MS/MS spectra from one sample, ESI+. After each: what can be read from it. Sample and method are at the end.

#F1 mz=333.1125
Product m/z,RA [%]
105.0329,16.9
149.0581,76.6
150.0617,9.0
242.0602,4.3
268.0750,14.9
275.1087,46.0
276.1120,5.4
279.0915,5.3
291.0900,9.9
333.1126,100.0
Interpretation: Reads as metal adduct ion. (p = 0.53). Observed at 1.8 min.

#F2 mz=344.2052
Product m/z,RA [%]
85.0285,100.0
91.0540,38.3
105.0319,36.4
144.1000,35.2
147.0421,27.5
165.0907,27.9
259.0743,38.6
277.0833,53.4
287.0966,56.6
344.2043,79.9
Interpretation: By mass alone: 91.0540 C7H7+, 85.0285 C4H5O2+. Commonly read as 91.0540 (benzyl or tropylium), though other structures fit. No formula scored well. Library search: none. Observed at 1.9 min.

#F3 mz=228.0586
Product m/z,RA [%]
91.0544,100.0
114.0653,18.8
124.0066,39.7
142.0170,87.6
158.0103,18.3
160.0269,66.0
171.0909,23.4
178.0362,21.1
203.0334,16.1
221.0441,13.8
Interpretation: No formula scored well. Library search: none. Observed at 1.9 min.

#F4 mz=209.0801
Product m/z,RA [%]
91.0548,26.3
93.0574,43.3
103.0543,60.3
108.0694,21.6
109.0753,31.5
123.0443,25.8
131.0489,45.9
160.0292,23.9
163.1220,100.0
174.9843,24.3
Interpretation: Best ion formula, uncertain: C11H13O4+. The call may need more than this one scan. Some main peaks are unassigned, so the spectrum may be mixed. Observed at 2.0 min.

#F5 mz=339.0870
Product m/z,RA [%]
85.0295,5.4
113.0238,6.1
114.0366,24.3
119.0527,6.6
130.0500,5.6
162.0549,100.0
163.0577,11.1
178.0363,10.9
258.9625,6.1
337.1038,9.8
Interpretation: By mass alone: 130.0500 C5H8NO3+, 113.0238 C5H5O3+. No formula scored well. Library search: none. Observed at 2.1 min.

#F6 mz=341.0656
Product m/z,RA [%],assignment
71.9919,4.1,
114.0374,100.0,C5H8NS+
115.0403,6.5,
116.0332,4.3,
119.0524,14.0,C5H11OS+
130.0495,12.3,C5H8NO3+
148.0249,7.3,C5H10NS2+
162.0553,14.0,C9H8NO2+
163.0586,10.5,C10H11S+
178.0351,24.8,C6H12NOS2+
Interpretation: [M+H]+ of C11H20N2O4S3; best candidate, uncertain: Thujan-3-ol, CC(=O)NC(CSC(S)=NCCCC[S+](C)[O-])C(=O)O. (p = 0.62). Observed at 2.2 min.
Chance of each structure for C11H20N2O4S3 [M+H]+: Thujan-3-ol, CC(=O)NC(CSC(S)=NCCCC[S+](C)[O-])C(=O)O (0.62); something else (0.38)

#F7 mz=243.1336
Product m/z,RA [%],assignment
83.0605,7.3,C4H7N2+
84.0455,37.3,
86.0964,14.0,C5H12N+
114.0911,4.6,C6H12NO+
129.0670,11.3,
130.0501,100.0,C5H8NO3+
137.0602,6.4,C8H9O2+
147.0739,6.0,
156.0796,4.6,
158.0595,6.0,C10H8NO+
Interpretation: Likely formula C11H18N2O4 ([M+H]+, ion C11H19N2O4+). Class: Carboxylic acids and derivatives. This scan alone may not settle the call. (p = 0.73). Observed at 2.3 min.

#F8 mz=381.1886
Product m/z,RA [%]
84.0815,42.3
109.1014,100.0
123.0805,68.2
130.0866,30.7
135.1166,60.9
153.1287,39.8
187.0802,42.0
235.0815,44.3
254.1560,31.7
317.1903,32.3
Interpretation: By mass alone: 135.1166 C10H15+, 130.0866 C6H12NO2+, 123.0805 C8H11O+, 109.1014 C8H13+. No formula scored well. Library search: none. Observed at 2.5 min.

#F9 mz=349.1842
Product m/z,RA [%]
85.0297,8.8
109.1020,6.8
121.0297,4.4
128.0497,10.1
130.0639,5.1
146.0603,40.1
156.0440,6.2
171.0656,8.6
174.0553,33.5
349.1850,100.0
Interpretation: By mass alone: 171.0656 C8H11O4+, 128.0497 C9H6N+. No formula scored well. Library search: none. Observed at 2.7 min.

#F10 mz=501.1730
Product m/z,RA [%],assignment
107.0500,4.6,C7H7O+
121.0646,4.7,C8H9O+
170.0597,19.0,
255.1181,5.8,
267.1220,8.7,C14H19O5+
325.1412,100.0,C18H22NaO4+
326.1441,17.5,
341.0945,5.0,
359.1175,5.5,
501.1787,5.0,C24H30NaO10+ (precursor)
Interpretation: Best ion formula, uncertain: C24H30NaO10+. This scan alone may not settle the call. (p = 0.79). Observed at 3.4 min.

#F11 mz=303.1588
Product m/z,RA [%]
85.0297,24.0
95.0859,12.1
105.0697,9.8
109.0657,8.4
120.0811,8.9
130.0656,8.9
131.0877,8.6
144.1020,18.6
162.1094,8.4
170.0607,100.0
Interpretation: Best ion formula, uncertain: C18H23O4+. Some main peaks are unassigned, so the spectrum may be mixed. Observed at 3.4 min.

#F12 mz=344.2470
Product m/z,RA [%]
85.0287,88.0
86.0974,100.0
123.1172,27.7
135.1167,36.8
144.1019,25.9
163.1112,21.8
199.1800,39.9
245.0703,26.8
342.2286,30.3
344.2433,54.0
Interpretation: By mass alone: 144.1019 C7H14NO2+, 135.1167 C10H15+, 123.1172 C9H15+, 85.0287 C4H5O2+. No formula scored well. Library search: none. Observed at 3.5 min.

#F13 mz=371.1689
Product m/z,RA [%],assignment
85.0296,81.9,
121.1017,43.5,C9H13+
135.1161,36.1,C10H15+
144.1013,40.0,
145.1015,51.6,C11H13+
147.1162,33.6,C11H15+
167.0526,70.2,
191.1059,41.6,C12H15O2+
195.1357,100.0,C10H20NaO2+
371.1682,35.2,C16H28NaO8+ (precursor)
Interpretation: Likely formula C16H28O8 ([M+Na]+, ion C16H28NaO8+). This scan alone may not settle the call. (p = 0.74). Observed at 3.6 min.

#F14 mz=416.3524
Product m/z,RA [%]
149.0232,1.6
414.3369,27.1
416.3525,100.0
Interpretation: Composition C27H46NO2+; not identified further. Observed at 4.1 min.

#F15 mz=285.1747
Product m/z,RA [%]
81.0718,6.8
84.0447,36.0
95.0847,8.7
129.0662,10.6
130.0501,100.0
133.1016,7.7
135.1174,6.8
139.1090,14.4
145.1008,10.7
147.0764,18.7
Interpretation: By mass alone: 135.1174 C10H15+, 133.1016 C10H13+, 84.0447 C4H6NO+. Commonly read as 84.0447 (glutamate or glutamine fragment), though other structures fit. No formula scored well. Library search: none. Observed at 4.1 min.

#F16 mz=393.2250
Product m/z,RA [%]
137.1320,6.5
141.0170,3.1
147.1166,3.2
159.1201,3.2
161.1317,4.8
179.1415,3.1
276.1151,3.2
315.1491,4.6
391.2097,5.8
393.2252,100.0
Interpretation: Best ion formula, uncertain: C20H34NaO6+. Observed at 4.1 min.

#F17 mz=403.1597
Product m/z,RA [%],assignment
121.1015,13.7,C9H13+
135.1166,11.1,C10H15+
139.1486,17.7,C10H19+
163.1481,15.7,C12H19+
167.1432,6.9,C11H19O+
181.1579,6.8,C12H21O+
227.1275,100.0,C12H19O4+
228.1303,12.6,
331.2106,12.3,
401.2856,8.1,
Interpretation: Best ion formula, uncertain: C18H27O10+. (p = 0.55). Observed at 4.2 min.

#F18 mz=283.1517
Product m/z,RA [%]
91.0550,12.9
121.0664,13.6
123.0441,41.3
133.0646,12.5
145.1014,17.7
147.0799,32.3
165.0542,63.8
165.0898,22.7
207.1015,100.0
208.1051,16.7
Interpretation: By mass alone: 145.1014 C11H13+. No formula scored well. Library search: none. Observed at 4.2 min.

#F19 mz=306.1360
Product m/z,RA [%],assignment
85.0292,30.6,C4H5O2+
118.0317,8.6,C4H8NOS+
120.0817,8.0,C8H10N+
125.0958,33.6,C8H13O+
130.0501,7.6,C5H8NO3+
149.0961,7.3,C10H13O+
180.1018,100.0,C10H14NO2+
181.1055,9.7,
200.1102,24.5,C10H18NOS+
218.1195,6.8,
Interpretation: Likely formula C13H23NO5S ([M+H]+, ion C13H24NO5S+). This scan alone may not settle the call. (p = 0.76). Observed at 4.2 min.

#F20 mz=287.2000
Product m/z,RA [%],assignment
131.0857,35.1,C10H11+
145.1010,40.6,C11H13+
147.0801,47.8,C10H11O+
149.1321,35.4,C11H17+
161.0952,39.9,
173.0962,40.9,C12H13O+
187.1108,40.3,
229.1575,84.9,
269.1894,56.3,C19H25O+
287.2010,100.0,C19H27O2+ (precursor)
Interpretation: Composition C19H27O2+; not identified further. (p = 0.99). Observed at 4.2 min.

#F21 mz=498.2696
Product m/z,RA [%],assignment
119.0494,3.2,
141.0184,8.2,C6H5O4+
147.0439,100.0,C9H7O2+
148.0472,9.0,
163.0386,8.8,C9H7O3+
229.1582,4.5,C16H21O+
251.1795,2.7,
269.1892,10.8,C19H25O+
287.2003,65.8,C19H27O2+
288.2040,13.8,
Interpretation: Best ion formula, uncertain: C25H40NO9+. (p = 0.53). Observed at 4.3 min.

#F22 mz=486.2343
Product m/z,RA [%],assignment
137.0597,11.7,C8H9O2+
141.0190,3.1,
147.0440,100.0,C9H7O2+
148.0475,10.7,
163.0380,6.0,
165.0541,7.5,C9H9O3+
177.0912,5.2,C11H13O2+
275.1647,4.2,C17H23O3+
307.1876,2.4,
311.1842,2.9,
Interpretation: Likely formula C23H32O10 ([M+NH4]+, ion C23H36NO10+). (p = 0.90). Observed at 4.3 min.

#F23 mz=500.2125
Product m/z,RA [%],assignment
141.0172,7.0,
147.0440,100.0,C9H7O2+
148.0478,7.5,
163.0389,8.2,C9H7O3+
231.1422,7.0,
271.2061,11.4,C19H27O+
279.1250,10.6,
297.1375,14.8,
324.1581,10.4,C17H24O6+•
382.3446,7.6,
Interpretation: Likely formula C23H30O11 ([M+NH4]+, ion C23H34NO11+). (p = 0.80). Observed at 4.4 min.

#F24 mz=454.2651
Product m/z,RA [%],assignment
95.0861,29.4,C7H11+
179.1788,24.8,C13H23+
189.1640,41.9,C14H21+
197.1906,93.4,C13H25O+
207.1746,77.7,C14H23O+
225.1851,90.3,C14H25O2+
275.1609,100.0,
276.1649,24.3,
277.1774,27.3,
279.1551,24.4,
Interpretation: Likely formula C20H36O10 ([M+NH4]+, ion C20H40NO10+). Class: Fatty Acyls. (p = 0.96). Observed at 4.5 min.

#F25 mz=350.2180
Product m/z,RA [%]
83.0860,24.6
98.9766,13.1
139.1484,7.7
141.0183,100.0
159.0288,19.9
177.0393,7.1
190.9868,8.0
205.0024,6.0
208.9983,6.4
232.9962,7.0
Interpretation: By mass alone: 141.0183 C6H5O4+, 139.1484 C10H19+, 83.0860 C6H11+. No formula scored well. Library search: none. Observed at 4.5 min.

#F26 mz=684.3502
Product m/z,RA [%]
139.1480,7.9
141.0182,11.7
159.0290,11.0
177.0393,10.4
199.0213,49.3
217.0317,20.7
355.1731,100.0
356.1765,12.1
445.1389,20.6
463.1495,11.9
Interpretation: By mass alone: 159.0290 C6H7O5+, 141.0182 C6H5O4+, 139.1480 C10H19+. No formula scored well. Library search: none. Observed at 4.5 min.

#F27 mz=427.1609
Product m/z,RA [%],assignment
119.0857,10.0,C9H11+
145.1005,10.7,C11H13+
159.1180,10.5,
209.1172,100.0,C12H17O3+
255.2131,11.8,
335.2359,15.3,
353.2481,28.6,
354.2522,16.2,
367.1425,8.7,
371.2569,9.1,
Interpretation: Best ion formula, uncertain: C20H27O10+. This scan alone may not settle the call. (p = 0.80). Observed at 4.8 min.

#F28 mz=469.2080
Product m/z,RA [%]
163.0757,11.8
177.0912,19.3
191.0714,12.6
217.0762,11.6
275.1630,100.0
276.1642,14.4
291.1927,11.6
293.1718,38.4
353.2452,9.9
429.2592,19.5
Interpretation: Best ion formula, uncertain: C23H33O10+. This scan alone may not settle the call. Observed at 4.9 min.

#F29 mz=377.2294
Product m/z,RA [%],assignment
105.0327,5.8,C7H5O+
135.1144,5.3,
149.0602,21.5,C9H9O2+
165.0910,4.4,C10H13O2+
359.2242,5.4,
375.2146,10.0,
377.2287,100.0,C20H34NaO5+ (precursor)
Interpretation: Best ion formula, uncertain: C20H34NaO5+. (p = 0.82). Observed at 4.9 min.

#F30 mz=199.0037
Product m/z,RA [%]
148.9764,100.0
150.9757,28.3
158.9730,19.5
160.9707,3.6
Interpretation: Reads as inorganic or metal-containing ion. (p = 0.80). Observed at 12.2 min.

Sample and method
Organism or sample type: Homo sapiens
MS platform: impact
Study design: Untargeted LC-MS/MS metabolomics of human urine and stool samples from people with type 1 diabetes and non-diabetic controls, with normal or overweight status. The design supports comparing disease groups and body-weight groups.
Clinical group: non-type 1 diabetes
Method: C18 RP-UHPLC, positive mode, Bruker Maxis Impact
Material: Urine
Project: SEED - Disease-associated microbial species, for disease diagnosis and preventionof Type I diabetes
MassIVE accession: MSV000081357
